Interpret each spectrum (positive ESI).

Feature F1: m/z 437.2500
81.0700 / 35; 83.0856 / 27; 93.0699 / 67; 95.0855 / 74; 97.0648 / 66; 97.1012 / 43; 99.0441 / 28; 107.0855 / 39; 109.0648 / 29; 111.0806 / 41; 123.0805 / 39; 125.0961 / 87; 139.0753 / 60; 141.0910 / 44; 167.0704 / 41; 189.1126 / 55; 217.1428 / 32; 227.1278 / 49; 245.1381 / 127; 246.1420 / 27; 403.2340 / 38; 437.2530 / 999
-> By mass alone: 107.0855 C8H11+, 97.1012 C7H13+, 95.0855 C7H11+, 93.0699 C7H9+, 83.0856 C6H11+, 81.0700 C6H9+. Tentative formulas, best first: C19H37N2O9+ (score 0.12, explains 92%); C22H38NaO7+ (score 0.12, explains 92%). It comes off at 2.6 min.

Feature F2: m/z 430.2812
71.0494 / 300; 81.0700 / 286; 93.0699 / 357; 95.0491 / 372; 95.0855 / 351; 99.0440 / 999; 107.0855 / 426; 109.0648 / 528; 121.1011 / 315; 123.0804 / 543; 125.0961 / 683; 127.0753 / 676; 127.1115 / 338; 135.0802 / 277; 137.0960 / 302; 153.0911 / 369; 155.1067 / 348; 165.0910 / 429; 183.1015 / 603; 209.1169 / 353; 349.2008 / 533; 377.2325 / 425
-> Ion C22H40NO7+, likely [M+NH4]+ of C22H36O7; structure open. This scan alone may not settle the call. Estimated probability 0.84. It comes off at 2.6 min.
Assigned peaks: 71.0494 C4H7O+; 81.0700 C6H9+; 93.0699 C7H9+; 95.0491 C6H7O+; 95.0855 C7H11+; 99.0440 C5H7O2+; 107.0855 C8H11+; 109.0648 C7H9O+; 121.1011 C9H13+; 127.0753 C7H11O2+; 127.1115 C8H15O+; 135.0802 C9H11O+; 137.0960 C9H13O+; 153.0911 C9H13O2+; 155.1067 C9H15O2+; 165.0910 C10H13O2+; 183.1015 C10H15O3+; 209.1169 C12H17O3+; 349.2008 C20H29O5+ (C2H11NO2 lost); 377.2325 C22H33O5+ (2 H2O + NH3 lost)

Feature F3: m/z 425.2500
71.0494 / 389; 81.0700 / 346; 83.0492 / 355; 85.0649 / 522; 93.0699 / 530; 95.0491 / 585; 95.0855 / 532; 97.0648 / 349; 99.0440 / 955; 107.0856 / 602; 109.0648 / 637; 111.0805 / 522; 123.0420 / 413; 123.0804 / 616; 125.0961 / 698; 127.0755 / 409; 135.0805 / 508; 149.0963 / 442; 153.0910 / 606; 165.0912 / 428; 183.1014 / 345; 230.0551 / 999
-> By mass alone: 107.0856 C8H11+, 95.0855 C7H11+, 93.0699 C7H9+, 81.0700 C6H9+. It comes off at 2.7 min.

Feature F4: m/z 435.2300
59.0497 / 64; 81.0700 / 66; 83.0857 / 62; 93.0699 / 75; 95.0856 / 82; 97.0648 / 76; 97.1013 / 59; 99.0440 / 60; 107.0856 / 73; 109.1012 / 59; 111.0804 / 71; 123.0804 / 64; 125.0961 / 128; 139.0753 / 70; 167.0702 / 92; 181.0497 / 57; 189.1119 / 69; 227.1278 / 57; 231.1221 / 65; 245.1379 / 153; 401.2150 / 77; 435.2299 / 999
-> Tentative composition C26H36KO3+. Another ion of the same compound would help confirm this. Estimated probability 0.79. It comes off at 2.7 min.
Assigned peaks: 59.0497 C3H7O+; 81.0700 C6H9+; 83.0857 C6H11+; 93.0699 C7H9+; 95.0856 C7H11+; 97.0648 C6H9O+; 97.1013 C7H13+; 99.0440 C5H7O2+; 107.0856 C8H11+; 109.1012 C8H13+; 111.0804 C7H11O+; 139.0753 C8H11O2+; 167.0702 C9H11O3+; 435.2299 C26H36KO3+ (precursor)

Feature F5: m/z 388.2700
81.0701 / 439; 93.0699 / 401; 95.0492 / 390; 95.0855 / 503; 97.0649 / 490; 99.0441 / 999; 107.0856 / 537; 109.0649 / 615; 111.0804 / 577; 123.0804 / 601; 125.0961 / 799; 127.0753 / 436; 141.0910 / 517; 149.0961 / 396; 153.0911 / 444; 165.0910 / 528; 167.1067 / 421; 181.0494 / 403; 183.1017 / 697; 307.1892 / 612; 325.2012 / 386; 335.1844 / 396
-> Tentative composition C20H38NO6+. Another ion of the same compound would help confirm this. Estimated probability 0.53. It comes off at 2.6 min.
Assigned peaks: 81.0701 C6H9+; 93.0699 C7H9+; 95.0492 C6H7O+; 95.0855 C7H11+; 97.0649 C6H9O+; 99.0441 C5H7O2+; 107.0856 C8H11+; 109.0649 C7H9O+; 111.0804 C7H11O+; 127.0753 C7H11O2+; 141.0910 C8H13O2+; 149.0961 C10H13O+; 153.0911 C9H13O2+; 165.0910 C10H13O2+; 167.1067 C10H15O2+; 181.0494 C9H9O4+; 183.1017 C10H15O3+; 307.1892 C18H27O4+ (C2H11NO2 lost); 325.2012 C18H29O5+ (C2H9NO lost)

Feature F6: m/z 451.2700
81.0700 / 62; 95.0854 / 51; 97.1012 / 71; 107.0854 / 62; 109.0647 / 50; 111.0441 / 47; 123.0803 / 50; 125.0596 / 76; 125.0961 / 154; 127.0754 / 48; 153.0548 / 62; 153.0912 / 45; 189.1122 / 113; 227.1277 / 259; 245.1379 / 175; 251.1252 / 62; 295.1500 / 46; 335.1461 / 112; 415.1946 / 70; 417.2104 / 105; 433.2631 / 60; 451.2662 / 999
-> Tentative composition C25H39O7+. This scan alone may not settle the call. Estimated probability 0.77. It comes off at 2.7 min.
Assigned peaks: 81.0700 C6H9+; 95.0854 C7H11+; 97.1012 C7H13+; 107.0854 C8H11+; 109.0647 C7H9O+; 111.0441 C6H7O2+; 125.0596 C7H9O2+; 127.0754 C7H11O2+; 153.0548 C8H9O3+; 153.0912 C9H13O2+; 189.1122 C9H17O4+; 227.1277 C12H19O4+; 245.1379 C12H21O5+; 451.2662 C25H39O7+ (precursor)

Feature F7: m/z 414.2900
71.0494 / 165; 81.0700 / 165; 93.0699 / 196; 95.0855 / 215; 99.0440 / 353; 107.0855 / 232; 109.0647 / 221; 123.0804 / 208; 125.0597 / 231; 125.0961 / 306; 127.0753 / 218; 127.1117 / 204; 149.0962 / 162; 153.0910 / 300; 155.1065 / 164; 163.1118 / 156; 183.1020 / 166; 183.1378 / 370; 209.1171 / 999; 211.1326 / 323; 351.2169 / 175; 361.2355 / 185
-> By mass alone: 107.0855 C8H11+, 95.0855 C7H11+, 93.0699 C7H9+, 81.0700 C6H9+. It comes off at 2.7 min.

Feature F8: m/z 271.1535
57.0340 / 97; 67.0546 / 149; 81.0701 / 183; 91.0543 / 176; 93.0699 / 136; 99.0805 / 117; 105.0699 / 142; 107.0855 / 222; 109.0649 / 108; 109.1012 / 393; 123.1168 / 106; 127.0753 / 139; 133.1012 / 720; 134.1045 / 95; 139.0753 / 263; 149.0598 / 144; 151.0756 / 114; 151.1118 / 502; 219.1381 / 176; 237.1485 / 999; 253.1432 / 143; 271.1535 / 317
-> Tentative composition C14H23O5+. This scan alone may not settle the call. Estimated probability 0.71. It comes off at 2.6 min.
Assigned peaks: 57.0340 C3H5O+; 67.0546 C5H7+; 81.0701 C6H9+; 91.0543 C7H7+; 93.0699 C7H9+; 99.0805 C6H11O+; 105.0699 C8H9+; 107.0855 C8H11+; 109.0649 C7H9O+; 109.1012 C8H13+; 123.1168 C9H15+; 127.0753 C7H11O2+; 133.1012 C10H13+; 139.0753 C8H11O2+; 149.0598 C9H9O2+; 151.0756 C9H11O2+; 151.1118 C10H15O+; 253.1432 C14H21O4+ (H2O lost); 271.1535 C14H23O5+ (precursor)

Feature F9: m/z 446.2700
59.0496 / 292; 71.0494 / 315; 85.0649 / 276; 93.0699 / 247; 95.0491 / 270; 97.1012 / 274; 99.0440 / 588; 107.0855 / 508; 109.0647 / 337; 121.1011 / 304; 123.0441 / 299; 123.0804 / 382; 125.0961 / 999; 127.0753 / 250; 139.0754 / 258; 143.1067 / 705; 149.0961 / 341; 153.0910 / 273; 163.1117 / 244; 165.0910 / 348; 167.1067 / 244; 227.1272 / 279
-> By mass alone: 121.1011 C9H13+, 107.0855 C8H11+, 97.1012 C7H13+, 93.0699 C7H9+, 59.0496 C3H7O+. Tentative formulas, best first: C29H36NO3+ (score 0.28, explains 96%). It comes off at 2.7 min.

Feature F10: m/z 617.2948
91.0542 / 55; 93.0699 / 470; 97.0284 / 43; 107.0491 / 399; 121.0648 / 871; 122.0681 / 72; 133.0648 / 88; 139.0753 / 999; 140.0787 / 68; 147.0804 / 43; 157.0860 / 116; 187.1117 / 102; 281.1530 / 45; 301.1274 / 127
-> Tentative composition C33H45O11+. Estimated probability 0.79. It comes off at 2.7 min.
Assigned peaks: 91.0542 C7H7+; 93.0699 C7H9+; 97.0284 C5H5O2+; 107.0491 C7H7O+; 121.0648 C8H9O+; 133.0648 C9H9O+; 139.0753 C8H11O2+; 147.0804 C10H11O+; 157.0860 C8H13O3+; 187.1117 C13H15O+; 281.1530 C19H21O2+; 301.1274 C14H21O7+

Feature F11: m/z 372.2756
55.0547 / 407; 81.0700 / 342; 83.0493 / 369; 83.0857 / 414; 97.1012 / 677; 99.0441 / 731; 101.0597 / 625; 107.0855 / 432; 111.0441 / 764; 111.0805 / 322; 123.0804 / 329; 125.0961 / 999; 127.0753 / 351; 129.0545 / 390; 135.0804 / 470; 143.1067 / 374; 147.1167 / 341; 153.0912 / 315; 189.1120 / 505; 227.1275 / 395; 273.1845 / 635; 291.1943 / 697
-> Ion C20H38NO5+, likely [M+NH4]+ of C20H34O5; structure open. This scan alone may not settle the call. Estimated probability 0.77. It comes off at 2.7 min.
Assigned peaks: 55.0547 C4H7+; 81.0700 C6H9+; 83.0493 C5H7O+; 83.0857 C6H11+; 97.1012 C7H13+; 99.0441 C5H7O2+; 101.0597 C5H9O2+; 107.0855 C8H11+; 111.0441 C6H7O2+; 111.0805 C7H11O+; 127.0753 C7H11O2+; 129.0545 C6H9O3+; 135.0804 C9H11O+; 143.1067 C8H15O2+; 147.1167 C11H15+; 153.0912 C9H13O2+; 189.1120 C9H17O4+; 227.1275 C12H19O4+; 273.1845 C18H25O2+ (C2H13NO3 lost); 291.1943 C18H27O3+ (C2H11NO2 lost)

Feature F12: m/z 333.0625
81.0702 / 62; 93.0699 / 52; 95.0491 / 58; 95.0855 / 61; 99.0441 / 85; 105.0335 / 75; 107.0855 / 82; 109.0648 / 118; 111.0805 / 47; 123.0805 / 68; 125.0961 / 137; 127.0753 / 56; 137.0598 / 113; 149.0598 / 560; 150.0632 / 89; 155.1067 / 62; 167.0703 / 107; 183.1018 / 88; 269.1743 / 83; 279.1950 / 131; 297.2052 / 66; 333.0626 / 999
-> Tentatively Sulfadimethoxine, COc1cc(NS(=O)(=O)c2ccc(N)cc2)nc(OC)n1 or a related isomer (C12H14N4O4S, [M+Na]+). Another ion of the same compound would help confirm this. Estimated probability 0.68. It comes off at 2.6 min.
Assigned peaks: 81.0702 C6H9+; 93.0699 C7H9+; 95.0491 C6H7O+; 95.0855 C7H11+; 99.0441 C5H7O2+; 105.0335 C7H5O+; 107.0855 C8H11+; 109.0648 C7H9O+; 111.0805 C7H11O+; 127.0753 C7H11O2+; 137.0598 C8H9O2+; 149.0598 C9H9O2+; 167.0703 C9H11O3+; 183.1018 C11H14NNa+•; 333.0626 C12H14N4NaO4S+ (precursor)

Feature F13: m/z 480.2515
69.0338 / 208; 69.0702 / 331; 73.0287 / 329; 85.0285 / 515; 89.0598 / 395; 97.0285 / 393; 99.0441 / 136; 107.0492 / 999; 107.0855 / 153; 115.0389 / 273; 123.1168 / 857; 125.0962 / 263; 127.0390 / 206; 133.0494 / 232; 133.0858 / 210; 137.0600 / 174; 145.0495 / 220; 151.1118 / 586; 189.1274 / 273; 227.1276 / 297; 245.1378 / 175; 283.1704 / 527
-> By mass alone: 123.1168 C9H15+, 115.0389 C5H7O3+, 107.0855 C8H11+, 89.0598 C4H9O2+, 85.0285 C4H5O2+, 73.0287 C3H5O2+, 69.0702 C5H9+. Tentative formulas, best first: C25H39NO6P+ (score 0.21, explains 100%). It comes off at 2.6 min.

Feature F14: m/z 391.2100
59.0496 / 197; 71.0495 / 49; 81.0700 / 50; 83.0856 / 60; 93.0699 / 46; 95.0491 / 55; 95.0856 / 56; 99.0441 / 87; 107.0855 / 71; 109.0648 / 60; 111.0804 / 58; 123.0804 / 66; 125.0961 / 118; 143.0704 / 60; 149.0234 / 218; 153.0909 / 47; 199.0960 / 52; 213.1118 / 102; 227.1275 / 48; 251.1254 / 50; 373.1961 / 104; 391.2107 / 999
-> Ion C22H31O6+, likely [M+H]+ of C22H30O6; structure open. This scan alone may not settle the call. Estimated probability 0.73. It comes off at 2.6 min.
Assigned peaks: 59.0496 C3H7O+; 71.0495 C4H7O+; 81.0700 C6H9+; 83.0856 C6H11+; 93.0699 C7H9+; 95.0491 C6H7O+; 95.0856 C7H11+; 99.0441 C5H7O2+; 107.0855 C8H11+; 109.0648 C7H9O+; 111.0804 C7H11O+; 143.0704 C7H11O3+; 149.0234 C8H5O3+; 153.0909 C9H13O2+; 199.0960 C10H15O4+; 213.1118 C11H17O4+; 227.1275 C12H19O4+; 391.2107 C22H31O6+ (precursor)

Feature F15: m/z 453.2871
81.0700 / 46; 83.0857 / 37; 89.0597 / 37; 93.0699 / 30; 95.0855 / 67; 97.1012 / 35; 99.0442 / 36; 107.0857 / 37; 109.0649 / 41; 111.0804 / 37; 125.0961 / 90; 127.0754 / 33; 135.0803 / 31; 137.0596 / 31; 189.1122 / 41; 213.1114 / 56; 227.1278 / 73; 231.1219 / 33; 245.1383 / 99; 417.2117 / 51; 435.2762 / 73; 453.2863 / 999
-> Tentative composition C25H41O7+. This scan alone may not settle the call. Estimated probability 0.76. It comes off at 2.6 min.
Assigned peaks: 81.0700 C6H9+; 83.0857 C6H11+; 93.0699 C7H9+; 95.0855 C7H11+; 97.1012 C7H13+; 99.0442 C5H7O2+; 107.0857 C8H11+; 109.0649 C7H9O+; 111.0804 C7H11O+; 127.0754 C7H11O2+; 135.0803 C9H11O+; 137.0596 C8H9O2+; 189.1122 C9H17O4+; 213.1114 C11H17O4+; 227.1278 C12H19O4+; 231.1219 C11H19O5+; 245.1383 C12H21O5+; 435.2762 C25H39O6+ (H2O lost); 453.2863 C25H41O7+ (precursor)

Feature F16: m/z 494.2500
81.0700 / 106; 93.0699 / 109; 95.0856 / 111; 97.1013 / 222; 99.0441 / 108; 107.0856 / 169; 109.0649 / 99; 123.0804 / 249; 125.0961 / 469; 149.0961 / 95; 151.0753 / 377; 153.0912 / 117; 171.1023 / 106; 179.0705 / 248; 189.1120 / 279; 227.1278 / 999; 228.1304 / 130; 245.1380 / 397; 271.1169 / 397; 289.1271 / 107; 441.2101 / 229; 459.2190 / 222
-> By mass alone: 171.1023 C9H15O3+, 107.0856 C8H11+, 97.1013 C7H13+, 95.0856 C7H11+, 93.0699 C7H9+, 81.0700 C6H9+. Tentative formulas, best first: C24H36N3O8+ (score 0.15, explains 91%). It comes off at 2.7 min.

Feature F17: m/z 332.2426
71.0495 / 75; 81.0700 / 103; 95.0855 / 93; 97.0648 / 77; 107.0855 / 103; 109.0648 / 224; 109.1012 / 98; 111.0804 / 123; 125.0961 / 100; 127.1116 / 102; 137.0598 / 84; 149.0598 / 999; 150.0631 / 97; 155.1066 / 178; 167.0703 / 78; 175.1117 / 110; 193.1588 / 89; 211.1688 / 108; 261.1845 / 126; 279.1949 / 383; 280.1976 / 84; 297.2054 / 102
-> Ion C17H34NO5+, likely [M+NH4]+ of C17H30O5; structure open. Estimated probability 0.79. It comes off at 2.7 min.
Assigned peaks: 71.0495 C4H7O+; 81.0700 C6H9+; 95.0855 C7H11+; 97.0648 C6H9O+; 107.0855 C8H11+; 109.0648 C7H9O+; 109.1012 C8H13+; 111.0804 C7H11O+; 127.1116 C8H15O+; 137.0598 C8H9O2+; 149.0598 C9H9O2+; 155.1066 C9H15O2+; 167.0703 C9H11O3+; 175.1117 C12H15O+; 211.1688 C13H23O2+; 261.1845 C17H25O2+ (H9NO3 lost); 279.1949 C17H27O3+ (2 H2O + NH3 lost); 297.2054 C17H29O4+ (H2O + NH3 lost)

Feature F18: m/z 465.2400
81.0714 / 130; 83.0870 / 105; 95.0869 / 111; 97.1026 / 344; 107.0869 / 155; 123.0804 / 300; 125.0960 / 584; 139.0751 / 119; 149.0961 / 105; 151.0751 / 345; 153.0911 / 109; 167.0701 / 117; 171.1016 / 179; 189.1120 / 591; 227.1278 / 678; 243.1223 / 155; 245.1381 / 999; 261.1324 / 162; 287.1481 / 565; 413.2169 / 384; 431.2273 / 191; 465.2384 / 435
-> No confident match or formula. It comes off at 2.7 min.

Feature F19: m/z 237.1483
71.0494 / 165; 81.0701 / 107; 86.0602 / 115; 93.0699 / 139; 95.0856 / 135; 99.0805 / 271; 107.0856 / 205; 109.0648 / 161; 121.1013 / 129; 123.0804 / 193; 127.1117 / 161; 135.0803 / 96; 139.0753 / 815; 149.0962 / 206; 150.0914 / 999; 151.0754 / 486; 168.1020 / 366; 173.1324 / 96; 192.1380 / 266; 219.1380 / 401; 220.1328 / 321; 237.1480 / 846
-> Ion C14H21O3+, likely [M+H]+ of C14H20O3; structure open. Estimated probability 0.86. It comes off at 2.6 min.
Assigned peaks: 71.0494 C4H7O+; 81.0701 C6H9+; 93.0699 C7H9+; 95.0856 C7H11+; 99.0805 C6H11O+; 107.0856 C8H11+; 109.0648 C7H9O+; 121.1013 C9H13+; 127.1117 C8H15O+; 135.0803 C9H11O+; 139.0753 C8H11O2+ (C6H10O lost); 149.0962 C10H13O+ (C4H8O2 lost); 151.0754 C9H11O2+ (C5H10O lost); 173.1324 C13H17+ (CH2O2 + H2O lost); 219.1380 C14H19O2+ (H2O lost); 237.1480 C14H21O3+ (precursor)

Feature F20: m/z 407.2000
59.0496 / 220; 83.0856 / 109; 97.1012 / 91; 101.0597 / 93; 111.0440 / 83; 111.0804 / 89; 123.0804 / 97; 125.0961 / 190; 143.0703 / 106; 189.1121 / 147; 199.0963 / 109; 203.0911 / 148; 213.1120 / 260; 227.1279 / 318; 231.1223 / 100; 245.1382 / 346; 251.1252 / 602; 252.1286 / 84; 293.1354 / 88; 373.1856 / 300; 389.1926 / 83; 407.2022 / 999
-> By mass alone: 97.1012 C7H13+, 83.0856 C6H11+, 59.0496 C3H7O+. Tentative formulas, best first: C17H31N2O9+ (score 0.21, explains 90%). It comes off at 2.6 min.

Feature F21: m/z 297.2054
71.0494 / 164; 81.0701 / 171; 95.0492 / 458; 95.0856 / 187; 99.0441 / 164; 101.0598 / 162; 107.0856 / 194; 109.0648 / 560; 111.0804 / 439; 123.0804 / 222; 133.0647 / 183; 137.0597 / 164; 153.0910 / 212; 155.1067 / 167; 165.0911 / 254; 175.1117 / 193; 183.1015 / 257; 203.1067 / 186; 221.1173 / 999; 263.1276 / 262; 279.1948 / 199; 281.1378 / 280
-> Tentative composition C17H29O4+. This scan alone may not settle the call. Estimated probability 0.78. It comes off at 2.7 min.
Assigned peaks: 71.0494 C4H7O+; 81.0701 C6H9+; 95.0492 C6H7O+; 95.0856 C7H11+; 99.0441 C5H7O2+; 101.0598 C5H9O2+; 107.0856 C8H11+; 109.0648 C7H9O+; 111.0804 C7H11O+; 133.0647 C9H9O+; 137.0597 C8H9O2+; 153.0910 C9H13O2+; 155.1067 C9H15O2+; 165.0911 C10H13O2+; 183.1015 C10H15O3+; 279.1948 C17H27O3+ (H2O lost)

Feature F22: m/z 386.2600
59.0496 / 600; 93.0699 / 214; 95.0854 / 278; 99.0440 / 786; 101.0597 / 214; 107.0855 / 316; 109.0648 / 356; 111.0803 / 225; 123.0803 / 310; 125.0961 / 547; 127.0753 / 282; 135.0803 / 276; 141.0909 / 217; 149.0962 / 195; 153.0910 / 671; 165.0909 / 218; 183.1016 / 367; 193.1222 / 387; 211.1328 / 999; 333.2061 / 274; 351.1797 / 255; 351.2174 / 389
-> By mass alone: 107.0855 C8H11+, 95.0854 C7H11+, 93.0699 C7H9+, 59.0496 C3H7O+. It comes off at 2.6 min.

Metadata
Source: Homo sapiens
MS platform: Q Exactive
Sample: method: C18 reverse phase, positive ESI, Q Exactive; time: day 6; extract: ethanol-water (9:1); material: arm skin swab
Tags: SEED, untargeted metabolomics, fecal
